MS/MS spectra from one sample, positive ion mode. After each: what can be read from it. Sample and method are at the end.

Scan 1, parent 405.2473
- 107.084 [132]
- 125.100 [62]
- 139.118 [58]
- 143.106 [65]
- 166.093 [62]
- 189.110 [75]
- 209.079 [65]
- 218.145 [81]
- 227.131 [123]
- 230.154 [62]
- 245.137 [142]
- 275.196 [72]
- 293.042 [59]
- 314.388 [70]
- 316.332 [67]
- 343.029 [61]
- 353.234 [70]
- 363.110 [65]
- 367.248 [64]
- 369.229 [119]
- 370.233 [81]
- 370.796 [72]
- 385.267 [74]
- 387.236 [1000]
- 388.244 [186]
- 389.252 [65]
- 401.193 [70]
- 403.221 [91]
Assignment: Ion formula probably C20H37O8+. tR 4.6 min.
Annotated peaks: 107.084 C8H11+; 143.106 C8H15O2+; 209.079 C11H13O4+; 245.137 C12H21O5+; 369.229 C20H33O6+ (2 H2O lost); 387.236 C20H35O7+ (H2O lost)

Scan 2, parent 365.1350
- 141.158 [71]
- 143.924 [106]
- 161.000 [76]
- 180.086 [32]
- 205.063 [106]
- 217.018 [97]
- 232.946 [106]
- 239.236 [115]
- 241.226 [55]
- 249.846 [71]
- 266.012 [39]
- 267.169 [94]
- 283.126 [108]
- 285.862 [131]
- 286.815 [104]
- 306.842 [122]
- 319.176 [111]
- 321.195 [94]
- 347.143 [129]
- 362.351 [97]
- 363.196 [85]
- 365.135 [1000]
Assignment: The ion is C20H22NaO5+. This ion alone may not settle the call. tR 0.9 min.

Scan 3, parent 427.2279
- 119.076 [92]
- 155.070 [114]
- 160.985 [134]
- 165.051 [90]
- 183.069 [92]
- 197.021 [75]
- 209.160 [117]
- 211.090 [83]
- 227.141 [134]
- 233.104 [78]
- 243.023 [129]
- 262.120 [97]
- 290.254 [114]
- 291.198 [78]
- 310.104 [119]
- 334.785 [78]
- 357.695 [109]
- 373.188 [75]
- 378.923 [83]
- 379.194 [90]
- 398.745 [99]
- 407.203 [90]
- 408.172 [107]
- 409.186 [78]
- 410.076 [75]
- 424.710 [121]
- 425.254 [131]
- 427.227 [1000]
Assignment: Ion formula probably C20H36NaO8+. This ion alone may not settle the call. tR 4.6 min.

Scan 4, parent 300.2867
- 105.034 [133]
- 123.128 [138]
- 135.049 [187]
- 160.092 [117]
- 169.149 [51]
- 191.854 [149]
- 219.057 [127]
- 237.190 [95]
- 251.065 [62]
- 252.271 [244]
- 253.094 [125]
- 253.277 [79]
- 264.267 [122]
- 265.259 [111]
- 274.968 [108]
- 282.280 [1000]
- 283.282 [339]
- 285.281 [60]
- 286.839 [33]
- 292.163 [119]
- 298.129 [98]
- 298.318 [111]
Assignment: Ion formula probably C18H38NO2+. Some main peaks are unassigned, so the spectrum may be mixed. tR 5.8 min.

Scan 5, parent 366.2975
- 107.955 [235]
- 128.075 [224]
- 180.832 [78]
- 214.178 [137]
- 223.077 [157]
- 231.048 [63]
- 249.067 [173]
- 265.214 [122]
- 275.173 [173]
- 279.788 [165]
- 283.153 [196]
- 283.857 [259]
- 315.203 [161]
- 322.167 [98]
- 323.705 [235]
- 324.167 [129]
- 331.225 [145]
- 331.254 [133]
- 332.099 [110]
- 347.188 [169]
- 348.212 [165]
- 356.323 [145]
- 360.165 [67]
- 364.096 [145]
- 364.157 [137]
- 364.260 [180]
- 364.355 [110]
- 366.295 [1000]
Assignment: Ion formula probably C20H41NNaO3+. This ion alone may not settle the call. tR 5.7 min.

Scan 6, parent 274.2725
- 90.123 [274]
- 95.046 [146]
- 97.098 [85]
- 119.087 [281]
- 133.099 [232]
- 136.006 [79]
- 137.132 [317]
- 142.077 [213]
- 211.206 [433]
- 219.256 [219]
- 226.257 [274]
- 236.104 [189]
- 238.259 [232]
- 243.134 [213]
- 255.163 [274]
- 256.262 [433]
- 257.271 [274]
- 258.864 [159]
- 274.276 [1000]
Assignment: Ion formula probably C16H36NO2+. tR 5.4 min.

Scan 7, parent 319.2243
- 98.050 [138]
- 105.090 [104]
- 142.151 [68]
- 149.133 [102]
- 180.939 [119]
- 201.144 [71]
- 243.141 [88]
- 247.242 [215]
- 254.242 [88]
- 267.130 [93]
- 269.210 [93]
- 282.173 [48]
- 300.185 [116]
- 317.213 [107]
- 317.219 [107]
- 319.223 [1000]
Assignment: Ion formula probably C18H32NaO3+. This ion alone may not settle the call. tR 6.8 min.

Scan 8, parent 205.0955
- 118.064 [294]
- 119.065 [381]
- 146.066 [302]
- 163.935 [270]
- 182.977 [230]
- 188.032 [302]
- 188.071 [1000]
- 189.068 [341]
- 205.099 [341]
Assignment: Ion formula probably C11H13N2O2+. tR 0.8 min.

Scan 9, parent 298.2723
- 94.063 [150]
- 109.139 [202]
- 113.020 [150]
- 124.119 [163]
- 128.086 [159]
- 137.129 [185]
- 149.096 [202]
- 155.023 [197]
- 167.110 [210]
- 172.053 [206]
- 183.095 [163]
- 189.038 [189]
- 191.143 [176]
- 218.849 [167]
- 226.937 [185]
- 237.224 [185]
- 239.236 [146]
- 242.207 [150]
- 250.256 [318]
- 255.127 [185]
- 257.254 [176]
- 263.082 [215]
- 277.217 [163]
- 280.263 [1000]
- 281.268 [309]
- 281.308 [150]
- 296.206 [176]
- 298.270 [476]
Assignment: Ion formula probably C18H36NO2+. Some main peaks are unassigned, so the spectrum may be mixed. tR 5.2 min.

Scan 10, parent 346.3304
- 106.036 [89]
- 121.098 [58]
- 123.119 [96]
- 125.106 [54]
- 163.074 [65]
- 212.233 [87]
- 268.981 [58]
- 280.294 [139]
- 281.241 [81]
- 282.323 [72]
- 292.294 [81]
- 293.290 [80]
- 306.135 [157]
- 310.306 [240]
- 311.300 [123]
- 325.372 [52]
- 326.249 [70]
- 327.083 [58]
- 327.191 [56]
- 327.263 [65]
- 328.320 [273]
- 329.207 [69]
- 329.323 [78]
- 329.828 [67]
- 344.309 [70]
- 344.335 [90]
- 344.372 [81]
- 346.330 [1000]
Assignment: Ion formula probably C20H44NO3+. tR 6.2 min.

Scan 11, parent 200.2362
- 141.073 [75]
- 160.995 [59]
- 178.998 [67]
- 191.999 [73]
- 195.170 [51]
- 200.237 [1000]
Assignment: Ion formula probably C13H30N+. tR 5.2 min.

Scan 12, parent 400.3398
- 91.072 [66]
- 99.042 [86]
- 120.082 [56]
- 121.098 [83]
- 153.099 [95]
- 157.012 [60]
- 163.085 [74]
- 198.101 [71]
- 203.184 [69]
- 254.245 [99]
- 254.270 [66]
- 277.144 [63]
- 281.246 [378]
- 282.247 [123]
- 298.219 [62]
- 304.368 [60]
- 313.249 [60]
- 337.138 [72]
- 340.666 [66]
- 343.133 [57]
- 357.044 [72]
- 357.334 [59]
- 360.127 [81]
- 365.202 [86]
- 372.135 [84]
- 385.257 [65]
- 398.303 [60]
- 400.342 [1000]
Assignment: Ion formula probably C23H46NO4+. A better scan would help confirm this. tR 6.0 min.

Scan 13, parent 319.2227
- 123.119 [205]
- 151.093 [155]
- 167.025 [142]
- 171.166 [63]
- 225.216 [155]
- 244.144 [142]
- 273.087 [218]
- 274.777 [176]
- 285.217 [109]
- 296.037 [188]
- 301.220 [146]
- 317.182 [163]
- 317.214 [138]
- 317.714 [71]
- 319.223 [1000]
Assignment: Ion formula probably C18H32NaO3+. This ion alone may not settle the call. Some main peaks are unassigned, so the spectrum may be mixed. tR 6.8 min.

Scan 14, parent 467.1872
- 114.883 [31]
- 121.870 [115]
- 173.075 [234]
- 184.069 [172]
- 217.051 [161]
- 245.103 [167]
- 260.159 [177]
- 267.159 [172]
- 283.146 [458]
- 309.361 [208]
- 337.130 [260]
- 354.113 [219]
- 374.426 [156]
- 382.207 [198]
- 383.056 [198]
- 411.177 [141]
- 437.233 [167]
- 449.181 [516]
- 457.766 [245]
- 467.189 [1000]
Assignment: Ion formula probably C21H32NaO10+. This ion alone may not settle the call. tR 3.1 min.

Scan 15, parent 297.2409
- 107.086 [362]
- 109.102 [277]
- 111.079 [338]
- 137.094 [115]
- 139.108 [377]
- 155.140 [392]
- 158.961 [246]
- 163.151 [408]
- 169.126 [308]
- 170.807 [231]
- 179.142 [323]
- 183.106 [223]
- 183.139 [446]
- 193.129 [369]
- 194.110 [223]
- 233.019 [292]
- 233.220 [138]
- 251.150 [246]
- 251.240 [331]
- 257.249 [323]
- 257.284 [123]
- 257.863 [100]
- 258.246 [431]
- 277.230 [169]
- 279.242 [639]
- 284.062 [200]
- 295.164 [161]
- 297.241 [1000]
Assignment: Ion formula probably C18H33O3+. A better scan would help confirm this. Some main peaks are unassigned, so the spectrum may be mixed. tR 6.8 min.

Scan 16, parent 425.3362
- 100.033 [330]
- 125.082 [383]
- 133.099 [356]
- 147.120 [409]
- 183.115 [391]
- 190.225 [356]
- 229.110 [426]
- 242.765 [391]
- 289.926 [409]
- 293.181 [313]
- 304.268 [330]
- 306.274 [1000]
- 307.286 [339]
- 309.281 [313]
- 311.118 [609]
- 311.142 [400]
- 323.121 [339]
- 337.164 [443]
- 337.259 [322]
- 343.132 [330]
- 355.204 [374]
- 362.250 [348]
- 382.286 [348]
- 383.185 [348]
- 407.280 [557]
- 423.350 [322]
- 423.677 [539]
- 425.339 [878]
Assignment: Ion formula probably C24H45N2O4+. A better scan would help confirm this. Some main peaks are unassigned, so the spectrum may be mixed. tR 5.9 min.

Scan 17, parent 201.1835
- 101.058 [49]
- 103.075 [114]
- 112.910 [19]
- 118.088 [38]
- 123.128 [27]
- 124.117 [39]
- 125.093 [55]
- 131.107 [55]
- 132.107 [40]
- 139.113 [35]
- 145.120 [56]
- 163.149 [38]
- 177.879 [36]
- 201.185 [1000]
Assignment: Ion formula probably C12H25O2+. tR 6.7 min.

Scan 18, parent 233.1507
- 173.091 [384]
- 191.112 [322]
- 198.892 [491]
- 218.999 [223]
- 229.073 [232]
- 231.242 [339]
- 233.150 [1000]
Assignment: Ion formula probably C13H22NaO2+. This ion alone may not settle the call. Some main peaks are unassigned, so the spectrum may be mixed. tR 5.2 min.

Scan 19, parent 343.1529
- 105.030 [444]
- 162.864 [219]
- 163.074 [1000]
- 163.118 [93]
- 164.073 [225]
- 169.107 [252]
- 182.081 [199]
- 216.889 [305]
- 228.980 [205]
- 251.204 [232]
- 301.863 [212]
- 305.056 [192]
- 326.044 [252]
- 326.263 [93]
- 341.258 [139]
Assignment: Ion formula probably C20H23O5+. Some main peaks are unassigned, so the spectrum may be mixed. tR 1.7 min.

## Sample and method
Sample origin: Homo sapiens
Instrument: maXis
Sample: material: skin swab; clinical group: healthy; method: electrospray ionization (positive), C18 reverse phase, maXis Impact; extract: ethanol-water (1:1)
Dataset: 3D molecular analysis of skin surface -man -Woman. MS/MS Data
